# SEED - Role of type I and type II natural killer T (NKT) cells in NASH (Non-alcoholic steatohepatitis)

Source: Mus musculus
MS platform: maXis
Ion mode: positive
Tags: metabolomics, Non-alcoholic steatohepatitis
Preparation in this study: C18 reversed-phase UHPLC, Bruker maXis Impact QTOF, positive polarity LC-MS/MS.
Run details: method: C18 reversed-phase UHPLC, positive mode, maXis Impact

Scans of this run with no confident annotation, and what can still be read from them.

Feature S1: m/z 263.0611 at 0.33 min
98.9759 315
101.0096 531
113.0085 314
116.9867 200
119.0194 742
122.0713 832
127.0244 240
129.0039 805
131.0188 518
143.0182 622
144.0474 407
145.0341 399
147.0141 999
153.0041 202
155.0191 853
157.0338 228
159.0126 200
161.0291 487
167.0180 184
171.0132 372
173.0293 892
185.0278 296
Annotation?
Losses from the precursor: C5H8O4 to 131.0188. Low-mass fragments fit 122.0713 C6H8N3+. No formula scored well. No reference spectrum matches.

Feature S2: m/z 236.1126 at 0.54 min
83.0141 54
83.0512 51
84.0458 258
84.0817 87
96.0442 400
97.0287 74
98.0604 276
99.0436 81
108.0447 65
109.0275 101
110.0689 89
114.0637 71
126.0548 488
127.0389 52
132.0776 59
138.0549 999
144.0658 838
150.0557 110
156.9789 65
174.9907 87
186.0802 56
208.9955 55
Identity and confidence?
[M+H]+ of C9H17NO6; best candidate, uncertain: Methyl 2-acetamido-2-deoxy-glucopyranoside, COC1OC(CO)C(O)C(O)C1NC(C)=O. Likely class: Organooxygen compounds.
Peak assignments: 84.0817 C5H10N+; 96.0442 C5H6NO+; 97.0287 C5H5O2+; 98.0604 C5H8NO+; 99.0436 C5H7O2+; 108.0447 C6H6NO+; 126.0548 C6H8NO2+; 127.0389 C6H7O3+; 138.0549 C7H8NO2+ (loss of C2H10O4); 144.0658 C6H10NO3+ (loss of C3H8O3); 150.0557 C8H8NO2+ (loss of CH10O4)
Ranked candidates for C9H17NO6 [M+H]+: Methyl 2-acetamido-2-deoxy-glucopyranoside, COC1OC(CO)C(O)C(O)C1NC(C)=O: 0.53; COC1C(O)C(CO)OC(O)C1NC(C)=O: 0.12; not listed: 0.35

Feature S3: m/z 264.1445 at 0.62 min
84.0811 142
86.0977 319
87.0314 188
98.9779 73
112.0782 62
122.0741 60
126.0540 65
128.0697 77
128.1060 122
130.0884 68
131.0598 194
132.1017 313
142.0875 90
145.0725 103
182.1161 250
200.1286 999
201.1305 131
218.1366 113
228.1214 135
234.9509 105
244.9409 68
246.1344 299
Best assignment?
Likely formula C11H21NO6 ([M+H]+, ion C11H22NO6+). A better scan would help confirm this.
Peak assignments: 84.0811 C5H10N+; 132.1017 C6H14NO2+; 200.1286 C10H18NO3+ (loss of CH2O2 + H2O); 246.1344 C11H20NO5+ (loss of H2O)

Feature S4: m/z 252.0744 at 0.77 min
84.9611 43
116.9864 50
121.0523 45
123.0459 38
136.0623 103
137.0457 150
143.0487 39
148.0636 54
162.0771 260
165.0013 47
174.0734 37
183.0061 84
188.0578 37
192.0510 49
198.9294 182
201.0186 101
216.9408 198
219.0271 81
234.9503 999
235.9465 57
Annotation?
Low-mass fragments fit 137.0457 C5H5N4O+, 136.0623 C5H6N5+. No formula scored well. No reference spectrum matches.

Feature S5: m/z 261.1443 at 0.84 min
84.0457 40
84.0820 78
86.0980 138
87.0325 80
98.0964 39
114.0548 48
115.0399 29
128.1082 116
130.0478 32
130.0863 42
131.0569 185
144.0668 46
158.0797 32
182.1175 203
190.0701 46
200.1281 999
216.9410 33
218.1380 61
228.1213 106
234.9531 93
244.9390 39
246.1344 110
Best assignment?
Likely formula C11H20N2O5 ([M+H]+, ion C11H21N2O5+). Likely class: Carboxylic acids and derivatives. A better scan would help confirm this.
Peak assignments: 114.0548 C5H8NO2+; 130.0863 C6H12NO2+; 182.1175 C10H16NO2+ (loss of CH5NO3); 200.1281 C10H18NO3+ (loss of CH3NO2); 218.1380 C10H20NO4+ (loss of HNCO)

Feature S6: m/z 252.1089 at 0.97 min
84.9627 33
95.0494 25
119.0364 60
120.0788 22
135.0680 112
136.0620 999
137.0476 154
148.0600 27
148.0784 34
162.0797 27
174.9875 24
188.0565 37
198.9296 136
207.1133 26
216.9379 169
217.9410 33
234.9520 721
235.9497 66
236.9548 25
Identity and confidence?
[M+H]+ of C10H13N5O3; best candidate, uncertain: Deoxyadenosine, Nc1ncnc2c1ncn2C1CC(O)C(CO)O1.
Peak assignments: 135.0680 C8H9NO+•; 136.0620 C5H6N5+; 137.0476 C7H7NO2+•
Ranked candidates for C10H13N5O3 [M+H]+: Deoxyadenosine, Nc1ncnc2c1ncn2C1CC(O)C(CO)O1: 0.62; cordycepin, Nc1ncnc2c1ncn2C1OC(CO)CC1O: 0.05; 5'-deoxyadenosine, CC1OC(n2cnc3c(N)ncnc32)C(O)C1O: 0.04; not listed: 0.29

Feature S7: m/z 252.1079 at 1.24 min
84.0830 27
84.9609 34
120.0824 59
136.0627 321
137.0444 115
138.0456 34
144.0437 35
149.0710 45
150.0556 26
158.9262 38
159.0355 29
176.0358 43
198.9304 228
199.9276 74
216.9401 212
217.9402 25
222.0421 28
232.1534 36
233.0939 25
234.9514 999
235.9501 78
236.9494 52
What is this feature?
Best ion formula, uncertain: C10H14N5O3+. Much of the strong signal is not assigned to this ion.

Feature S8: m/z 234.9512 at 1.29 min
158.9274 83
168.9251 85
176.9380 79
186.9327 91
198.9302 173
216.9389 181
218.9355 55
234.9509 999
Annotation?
Likely inorganic or metal-containing ion.

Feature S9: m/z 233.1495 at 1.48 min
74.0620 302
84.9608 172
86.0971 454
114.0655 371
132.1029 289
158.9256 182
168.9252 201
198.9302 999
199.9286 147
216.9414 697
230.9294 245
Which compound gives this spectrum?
Best ion formula, uncertain: C10H21N2O4+. Much of the strong signal is not assigned to this ion.

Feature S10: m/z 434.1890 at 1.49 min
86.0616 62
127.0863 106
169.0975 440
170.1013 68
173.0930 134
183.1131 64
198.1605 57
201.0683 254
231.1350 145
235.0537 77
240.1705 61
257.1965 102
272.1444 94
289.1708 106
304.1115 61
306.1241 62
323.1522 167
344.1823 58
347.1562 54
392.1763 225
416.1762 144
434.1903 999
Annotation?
Likely formula C17H31N5O4S2 ([M+H]+, ion C17H32N5O4S2+). A better scan would help confirm this.
Peak assignments: 127.0863 C6H11N2O+; 169.0975 C8H13N2O2+; 173.0930 C7H13N2O3+; 183.1131 C9H15N2O2+; 198.1605 C10H20N3O+; 201.0683 C6H11N5OS+•; 231.1350 C10H19N2O4+; 235.0537 C11H11N2O2S+; 240.1705 C12H22N3O2+; 257.1965 C12H25N4O2+; 306.1241 C10H20N5O4S+; 344.1823 C16H30N3OS2+ (loss of CH2N2O3); 347.1562 C14H27N4O2S2+ (loss of C3H5NO2); 434.1903 C17H32N5O4S2+ precursor

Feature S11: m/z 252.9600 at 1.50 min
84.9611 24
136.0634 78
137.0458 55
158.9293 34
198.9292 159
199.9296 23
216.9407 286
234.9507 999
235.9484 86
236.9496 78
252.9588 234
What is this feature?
Likely inorganic or metal-containing ion.

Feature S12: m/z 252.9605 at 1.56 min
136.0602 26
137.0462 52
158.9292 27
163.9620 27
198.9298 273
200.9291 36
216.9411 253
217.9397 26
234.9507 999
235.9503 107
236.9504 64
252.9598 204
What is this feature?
Likely inorganic or metal-containing ion.

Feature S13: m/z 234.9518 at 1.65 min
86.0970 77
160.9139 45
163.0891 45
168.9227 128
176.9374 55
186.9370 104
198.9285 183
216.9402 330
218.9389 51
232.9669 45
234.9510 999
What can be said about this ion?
Likely inorganic or metal-containing ion.

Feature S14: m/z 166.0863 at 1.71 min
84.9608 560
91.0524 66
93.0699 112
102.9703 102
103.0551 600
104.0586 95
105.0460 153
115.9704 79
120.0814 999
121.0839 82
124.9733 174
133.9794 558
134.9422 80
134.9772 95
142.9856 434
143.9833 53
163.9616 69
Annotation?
Ion formula C9H12NO2+; adduct and structure open. A better scan would help confirm this. Much of the strong signal is not assigned to this ion.

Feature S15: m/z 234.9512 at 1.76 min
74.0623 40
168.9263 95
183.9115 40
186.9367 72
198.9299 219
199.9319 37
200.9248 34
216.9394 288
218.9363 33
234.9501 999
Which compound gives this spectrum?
Likely inorganic or metal-containing ion.

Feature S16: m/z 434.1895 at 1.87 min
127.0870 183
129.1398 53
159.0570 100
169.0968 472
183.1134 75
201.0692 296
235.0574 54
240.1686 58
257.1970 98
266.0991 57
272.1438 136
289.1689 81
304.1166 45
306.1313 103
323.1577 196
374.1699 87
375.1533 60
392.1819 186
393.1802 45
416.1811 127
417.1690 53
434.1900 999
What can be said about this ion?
Likely formula C17H31N5O4S2 ([M+H]+, ion C17H32N5O4S2+). Likely class: Carboxylic acids and derivatives.
Peak assignments: 127.0870 C6H11N2O+; 129.1398 C7H17N2+; 169.0968 C8H13N2O2+; 183.1134 C9H15N2O2+; 257.1970 C12H25N4O2+; 266.0991 C9H20N3O2S2+; 272.1438 C12H22N3O2S+; 289.1689 C12H25N4O2S+; 306.1313 C12H24N3O2S2+; 323.1577 C12H27N4O2S2+; 375.1533 C15H27N4O3S2+ (loss of C2H5NO); 434.1900 C17H32N5O4S2+ precursor

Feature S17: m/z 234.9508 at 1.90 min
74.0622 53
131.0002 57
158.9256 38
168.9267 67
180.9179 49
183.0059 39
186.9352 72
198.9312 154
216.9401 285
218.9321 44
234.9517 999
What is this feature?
Likely inorganic or metal-containing ion.

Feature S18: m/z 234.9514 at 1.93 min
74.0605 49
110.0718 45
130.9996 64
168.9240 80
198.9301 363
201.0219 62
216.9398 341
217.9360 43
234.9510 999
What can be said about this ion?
Likely inorganic or metal-containing ion.

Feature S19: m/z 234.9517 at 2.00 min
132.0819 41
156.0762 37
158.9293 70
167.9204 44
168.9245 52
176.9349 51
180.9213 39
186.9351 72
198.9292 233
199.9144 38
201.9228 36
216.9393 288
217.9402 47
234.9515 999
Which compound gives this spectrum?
Likely inorganic or metal-containing ion.

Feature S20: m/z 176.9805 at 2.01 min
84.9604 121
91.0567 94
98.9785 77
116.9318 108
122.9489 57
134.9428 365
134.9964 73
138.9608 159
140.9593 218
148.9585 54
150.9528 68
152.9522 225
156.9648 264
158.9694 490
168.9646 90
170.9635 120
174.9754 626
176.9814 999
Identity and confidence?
Likely inorganic or metal-containing ion.

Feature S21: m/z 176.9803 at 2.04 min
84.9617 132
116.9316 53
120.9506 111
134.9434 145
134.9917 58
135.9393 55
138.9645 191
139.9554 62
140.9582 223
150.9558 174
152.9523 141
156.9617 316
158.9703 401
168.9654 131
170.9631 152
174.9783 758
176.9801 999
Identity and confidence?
Likely inorganic or metal-containing ion.

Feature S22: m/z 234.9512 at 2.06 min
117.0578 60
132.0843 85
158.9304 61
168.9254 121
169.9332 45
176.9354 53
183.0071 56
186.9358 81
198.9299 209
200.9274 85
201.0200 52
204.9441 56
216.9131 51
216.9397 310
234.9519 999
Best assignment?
Likely inorganic or metal-containing ion.
